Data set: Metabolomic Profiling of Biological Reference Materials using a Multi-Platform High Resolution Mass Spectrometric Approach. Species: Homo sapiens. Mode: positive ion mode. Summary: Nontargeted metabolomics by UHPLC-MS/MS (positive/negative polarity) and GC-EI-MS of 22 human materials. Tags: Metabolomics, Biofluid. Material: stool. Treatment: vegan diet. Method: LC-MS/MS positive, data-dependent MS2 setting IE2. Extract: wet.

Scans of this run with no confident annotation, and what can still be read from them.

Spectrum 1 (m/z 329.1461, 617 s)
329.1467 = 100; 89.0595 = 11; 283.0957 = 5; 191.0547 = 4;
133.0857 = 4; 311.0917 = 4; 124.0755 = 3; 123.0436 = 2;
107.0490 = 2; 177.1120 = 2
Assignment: Tentative composition C16H22N2NaO4+. (p = 0.65).
Fragment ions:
107.0490 C7H7O+
123.0436 C7H7O2+
124.0755 C7H10NO+
191.0547 C8H10NNaO3+•
329.1467 C16H22N2NaO4+ (precursor)

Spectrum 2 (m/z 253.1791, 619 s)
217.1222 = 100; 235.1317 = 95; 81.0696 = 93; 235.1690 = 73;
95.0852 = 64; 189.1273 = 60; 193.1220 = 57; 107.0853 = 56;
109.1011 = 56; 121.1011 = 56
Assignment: Likely formula C15H24O3 ([M+H]+, ion C15H25O3+). (p = 0.73).
Fragment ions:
81.0696 C6H9+
95.0852 C7H11+
107.0853 C8H11+
109.1011 C8H13+
121.1011 C9H13+
189.1273 C13H17O+ (loss of C2H8O2)
193.1220 C12H17O2+ (loss of C3H8O)
235.1690 C15H23O2+ (loss of H2O)

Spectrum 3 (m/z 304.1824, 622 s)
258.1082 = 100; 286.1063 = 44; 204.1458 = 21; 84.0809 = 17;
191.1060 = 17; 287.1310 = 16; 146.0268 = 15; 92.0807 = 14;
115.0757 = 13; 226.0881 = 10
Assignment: By mass alone: 84.0809 C5H10N+.
